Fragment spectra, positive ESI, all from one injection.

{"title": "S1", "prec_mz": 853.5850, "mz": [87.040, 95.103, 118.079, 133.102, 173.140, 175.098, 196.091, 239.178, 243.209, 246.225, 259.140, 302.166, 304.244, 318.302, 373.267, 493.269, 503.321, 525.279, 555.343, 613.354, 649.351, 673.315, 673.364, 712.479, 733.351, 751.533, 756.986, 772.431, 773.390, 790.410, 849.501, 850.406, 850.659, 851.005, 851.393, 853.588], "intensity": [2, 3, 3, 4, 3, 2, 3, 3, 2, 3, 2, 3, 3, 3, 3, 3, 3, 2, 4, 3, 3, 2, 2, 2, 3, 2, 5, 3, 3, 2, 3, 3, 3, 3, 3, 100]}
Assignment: Tentative composition C42H86NaO15+. Another ion of the same compound would help confirm this. Retention 6.1 min.

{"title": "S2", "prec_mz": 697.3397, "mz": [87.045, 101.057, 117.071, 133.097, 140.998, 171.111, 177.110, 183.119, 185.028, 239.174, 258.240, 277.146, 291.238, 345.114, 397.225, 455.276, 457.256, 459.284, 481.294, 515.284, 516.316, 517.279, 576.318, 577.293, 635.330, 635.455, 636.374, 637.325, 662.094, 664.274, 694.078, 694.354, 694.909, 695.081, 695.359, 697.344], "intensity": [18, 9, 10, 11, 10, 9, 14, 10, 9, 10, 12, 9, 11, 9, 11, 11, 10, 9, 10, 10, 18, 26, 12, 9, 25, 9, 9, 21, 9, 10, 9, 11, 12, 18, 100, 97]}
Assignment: Tentative composition C33H54NaO14+. This scan alone may not settle the call. Retention 6.0 min.

{"title": "S3", "prec_mz": 841.3834, "mz": [117.058, 133.090, 141.065, 169.106, 177.112, 209.134, 223.148, 231.185, 250.177, 279.209, 280.210, 481.245, 541.282, 542.283, 601.294, 605.020, 661.316, 719.354, 721.091, 721.348, 722.334, 723.380, 771.457, 781.361, 782.363, 783.364, 837.008, 837.363, 837.405, 837.500, 838.002, 838.383, 838.426, 839.333, 839.421, 841.383], "intensity": [3, 3, 3, 4, 3, 5, 3, 3, 3, 7, 3, 5, 4, 3, 4, 3, 6, 3, 4, 3, 3, 3, 4, 10, 6, 3, 3, 3, 3, 3, 4, 3, 4, 3, 22, 100], "assignment": ["", "", "", "C5H14N4NaO+", "", "", "C17H19+", "C15H23N2+", "", "", "", "", "", "", "", "", "C29H46N6NaO10+", "", "", "C39H45N8O6+", "C35H49N5NaO10+", "", "", "C39H50N8NaO8+ (C2H4O2 lost)", "C40H51N6NaO9+•", "", "", "", "", "", "", "", "", "", "", "precursor"]}
Assignment: Tentative composition C41H54N8NaO10+. This scan alone may not settle the call. Confidence 0.71. Retention 6.1 min.

{"title": "S4", "prec_mz": 841.3834, "mz": [87.044, 131.068, 131.081, 133.084, 141.172, 155.086, 159.119, 185.140, 195.117, 199.147, 201.165, 279.208, 323.931, 339.231, 396.264, 422.240, 454.021, 459.248, 460.269, 481.225, 502.306, 573.498, 601.294, 602.317, 661.327, 719.497, 721.371, 779.347, 781.363, 782.374, 791.802, 837.956, 838.445, 839.357, 839.433, 841.384], "intensity": [3, 6, 7, 3, 4, 5, 5, 4, 3, 3, 3, 20, 3, 5, 4, 4, 4, 4, 4, 4, 3, 5, 4, 3, 7, 5, 5, 4, 11, 5, 4, 3, 4, 4, 23, 100], "assignment": ["C4H7O2+", "", "C5H11N2O2+", "", "", "C12H11+", "", "C8H17N4O+", "C15H15+", "C15H19+", "", "", "", "C23H31O2+", "C24H34N3O2+", "", "", "", "", "", "", "", "", "", "", "", "", "C39H48N8NaO8+ (C2H6O2 lost)", "C39H50N8NaO8+ (C2H4O2 lost)", "", "", "", "", "", "", "precursor"]}
Assignment: Tentative composition C41H54N8NaO10+. This scan alone may not settle the call. Confidence 0.67. Retention 6.1 min.

{"title": "S5", "prec_mz": 841.3846, "mz": [81.033, 131.074, 133.087, 141.078, 145.099, 155.094, 159.127, 161.015, 167.095, 190.118, 211.146, 279.212, 309.192, 339.228, 361.215, 385.176, 432.333, 479.274, 542.278, 601.296, 702.708, 716.599, 721.336, 722.349, 781.358, 781.475, 782.362, 784.425, 824.038, 835.476, 837.380, 837.499, 837.990, 838.387, 839.401, 841.381], "intensity": [3, 5, 6, 3, 5, 3, 3, 3, 3, 3, 7, 13, 3, 6, 4, 3, 3, 3, 3, 6, 3, 3, 7, 3, 14, 3, 7, 3, 3, 3, 3, 4, 3, 7, 16, 100], "assignment": ["C5H5O+", "", "", "", "", "C6H11N4O+", "", "", "C9H13NO2+•", "C7H16N3O3+", "", "", "", "", "", "", "", "", "", "", "", "", "C40H45N6O7+", "", "", "", "", "", "", "", "", "", "", "", "", "precursor"]}
Assignment: Tentative composition C41H54N8NaO10+. This scan alone may not settle the call. Confidence 0.76. Retention 6.1 min.

{"title": "S6", "prec_mz": 611.3038, "mz": [81.068, 87.043, 89.061, 95.087, 103.075, 107.084, 109.099, 117.068, 133.101, 147.116, 149.133, 159.119, 187.148, 210.105, 229.194, 254.133, 289.211, 290.237, 311.143, 313.148, 371.218, 372.223, 431.240, 432.243, 433.239, 487.266, 491.261, 492.266, 549.303, 550.306, 551.280, 552.289, 553.286, 608.331, 609.320, 611.304], "intensity": [1, 1, 2, 2, 1, 1, 1, 2, 2, 1, 1, 1, 2, 1, 3, 2, 2, 1, 1, 1, 5, 1, 5, 2, 1, 1, 9, 2, 3, 1, 17, 6, 3, 1, 9, 100], "assignment": ["", "C4H7O2+", "C4H9O2+", "", "C5H11O2+", "", "", "", "C10H13+", "C11H15+", "C11H17+", "", "C14H19+", "", "", "", "", "", "C23H19O+", "", "C21H32NaO4+", "", "C23H36NaO6+", "", "C19H38NaO9+", "C26H40NaO7+", "C25H40NaO8+", "", "C28H46NaO9+ (CH2O3 lost)", "", "C27H44NaO10+ (C2H4O2 lost)", "C27H45NaO10+•", "", "", "", "precursor"]}
Assignment: Tentative composition C29H48NaO12+. This scan alone may not settle the call. Confidence 0.79. Retention 6.1 min.

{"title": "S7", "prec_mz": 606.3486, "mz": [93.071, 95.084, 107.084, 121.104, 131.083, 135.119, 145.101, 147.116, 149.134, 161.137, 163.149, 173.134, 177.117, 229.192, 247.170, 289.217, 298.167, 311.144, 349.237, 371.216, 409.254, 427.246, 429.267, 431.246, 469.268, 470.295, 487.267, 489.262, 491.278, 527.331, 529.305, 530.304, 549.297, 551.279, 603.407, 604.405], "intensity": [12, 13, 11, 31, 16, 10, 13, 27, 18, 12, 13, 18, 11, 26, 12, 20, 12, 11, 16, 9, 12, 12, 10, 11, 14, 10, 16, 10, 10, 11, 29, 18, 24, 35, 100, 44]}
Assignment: Tentative composition C29H52NO12+. Retention 6.0 min.

{"title": "S8", "prec_mz": 409.3433, "mz": [84.080, 85.085, 97.103, 121.065, 123.045, 123.126, 129.100, 130.085, 132.148, 147.112, 161.135, 175.103, 176.972, 192.093, 265.071, 346.306, 347.312, 350.269, 363.340, 373.205, 392.298, 409.342], "intensity": [59, 10, 5, 4, 4, 6, 3, 30, 3, 27, 3, 4, 3, 4, 3, 3, 6, 3, 6, 3, 3, 100], "assignment": ["C5H10N+", "", "", "C8H9O+", "", "", "", "", "", "C6H15N2O2+", "", "", "", "", "", "", "", "C21H36NO3+ (C3H9N lost)", "", "", "", "precursor"]}
Assignment: Tentatively the lipid FA 18:2 amide of lysine (C24H44N2O3, [M+H]+). This scan alone may not settle the call. Confidence 0.57. Retention 6.1 min.

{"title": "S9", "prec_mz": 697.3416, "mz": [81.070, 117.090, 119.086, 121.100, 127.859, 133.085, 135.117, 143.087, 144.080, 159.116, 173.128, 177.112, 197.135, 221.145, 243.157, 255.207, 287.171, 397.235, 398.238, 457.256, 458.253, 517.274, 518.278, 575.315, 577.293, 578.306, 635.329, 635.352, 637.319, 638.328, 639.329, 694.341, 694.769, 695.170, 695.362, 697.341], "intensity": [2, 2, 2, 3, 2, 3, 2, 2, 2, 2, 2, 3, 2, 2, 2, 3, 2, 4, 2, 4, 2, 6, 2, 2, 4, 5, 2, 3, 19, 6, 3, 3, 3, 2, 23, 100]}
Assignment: Tentative composition C33H54NaO14+. This scan alone may not settle the call. Retention 6.1 min.

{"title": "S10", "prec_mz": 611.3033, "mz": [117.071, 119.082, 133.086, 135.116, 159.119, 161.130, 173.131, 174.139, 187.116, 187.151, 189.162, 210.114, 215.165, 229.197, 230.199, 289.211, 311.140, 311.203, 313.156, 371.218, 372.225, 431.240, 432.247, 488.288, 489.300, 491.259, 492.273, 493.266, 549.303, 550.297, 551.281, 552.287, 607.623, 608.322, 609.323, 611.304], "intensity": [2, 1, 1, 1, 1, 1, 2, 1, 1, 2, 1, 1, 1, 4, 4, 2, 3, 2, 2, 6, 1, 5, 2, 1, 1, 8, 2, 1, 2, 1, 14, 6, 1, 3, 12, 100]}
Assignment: Tentative composition C29H48NaO12+. This scan alone may not settle the call. Retention 6.0 min.

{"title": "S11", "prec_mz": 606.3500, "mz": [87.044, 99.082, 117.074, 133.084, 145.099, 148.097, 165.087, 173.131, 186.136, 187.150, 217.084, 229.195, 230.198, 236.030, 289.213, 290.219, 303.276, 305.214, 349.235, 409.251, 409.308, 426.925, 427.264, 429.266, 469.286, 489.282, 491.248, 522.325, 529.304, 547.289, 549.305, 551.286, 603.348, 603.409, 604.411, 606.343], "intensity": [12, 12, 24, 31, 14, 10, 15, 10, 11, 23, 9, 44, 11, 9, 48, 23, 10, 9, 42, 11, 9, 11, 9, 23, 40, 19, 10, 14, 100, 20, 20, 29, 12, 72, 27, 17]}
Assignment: Tentative composition C29H52NO12+. This scan alone may not settle the call. Retention 6.1 min.

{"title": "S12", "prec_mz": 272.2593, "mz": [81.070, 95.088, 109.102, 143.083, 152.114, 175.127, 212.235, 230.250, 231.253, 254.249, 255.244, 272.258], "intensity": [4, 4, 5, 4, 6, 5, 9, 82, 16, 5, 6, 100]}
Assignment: Composition C16H34NO2+; not identified further. This scan alone may not settle the call. Retention 6.1 min.

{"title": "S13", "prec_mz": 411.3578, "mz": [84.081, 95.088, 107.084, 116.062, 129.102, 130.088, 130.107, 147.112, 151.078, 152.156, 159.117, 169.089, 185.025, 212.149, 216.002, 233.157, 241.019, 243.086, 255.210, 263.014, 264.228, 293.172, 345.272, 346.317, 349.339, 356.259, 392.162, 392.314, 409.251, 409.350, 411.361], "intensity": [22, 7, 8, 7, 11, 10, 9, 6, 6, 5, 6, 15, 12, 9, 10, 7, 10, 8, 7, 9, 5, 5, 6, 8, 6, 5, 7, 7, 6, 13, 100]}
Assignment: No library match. Formula: undetermined. Fragments with one fitting formula: 159.117 C12H15+, 147.112 C6H15N2O2+, 129.102 C6H13N2O+, 84.081 C5H10N+. Often a marker: 84.081 (lysine or pipecolate immonium); isomers are possible. Retention 6.1 min.

{"title": "S14", "prec_mz": 409.3411, "mz": [84.081, 85.101, 105.070, 109.100, 112.998, 123.078, 127.100, 130.082, 137.131, 147.117, 163.149, 179.029, 211.122, 215.877, 233.186, 245.209, 321.295, 346.314, 347.322, 363.340, 407.317, 407.359, 409.344], "intensity": [28, 3, 3, 4, 4, 3, 3, 10, 2, 6, 2, 2, 2, 2, 2, 2, 3, 3, 3, 5, 3, 3, 100], "assignment": ["C5H10N+", "C6H13+", "C8H9+", "C8H13+", "C3HN2O3+", "", "", "", "", "C11H15+", "C12H19+", "", "", "", "C11H25N2O3+", "", "", "", "", "", "", "", "precursor"]}
Assignment: Tentatively the lipid FA 18:2 amide of lysine (C24H44N2O3, [M+H]+). Confidence 0.61. Retention 6.1 min.

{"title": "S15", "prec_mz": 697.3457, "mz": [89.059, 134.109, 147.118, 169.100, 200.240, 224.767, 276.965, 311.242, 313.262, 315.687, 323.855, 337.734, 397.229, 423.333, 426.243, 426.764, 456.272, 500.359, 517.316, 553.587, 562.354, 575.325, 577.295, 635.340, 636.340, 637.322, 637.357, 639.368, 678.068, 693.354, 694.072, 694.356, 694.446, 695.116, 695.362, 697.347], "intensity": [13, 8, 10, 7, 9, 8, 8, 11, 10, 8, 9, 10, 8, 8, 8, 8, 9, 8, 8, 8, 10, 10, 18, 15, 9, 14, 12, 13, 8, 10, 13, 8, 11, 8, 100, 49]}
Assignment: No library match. Formula: undetermined. Mass differences fit C2H4O2 to 637.322. Fragments with one fitting formula: 169.100 C13H13+. Retention 6.1 min.

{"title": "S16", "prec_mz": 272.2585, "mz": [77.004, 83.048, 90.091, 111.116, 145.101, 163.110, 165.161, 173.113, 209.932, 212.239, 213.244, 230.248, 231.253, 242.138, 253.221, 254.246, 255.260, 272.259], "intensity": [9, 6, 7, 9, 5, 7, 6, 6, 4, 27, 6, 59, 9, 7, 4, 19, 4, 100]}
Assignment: Composition C16H34NO2+; not identified further. This scan alone may not settle the call. Retention 6.1 min.

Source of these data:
Species: Homo sapiens
Instrument: maXis
Study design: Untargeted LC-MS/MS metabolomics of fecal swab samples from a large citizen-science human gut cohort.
Clinical group: unhealthy (not otherwise specified)
Extract: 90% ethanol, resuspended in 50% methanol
Material: feces
Project: AmericanGut3K dataset
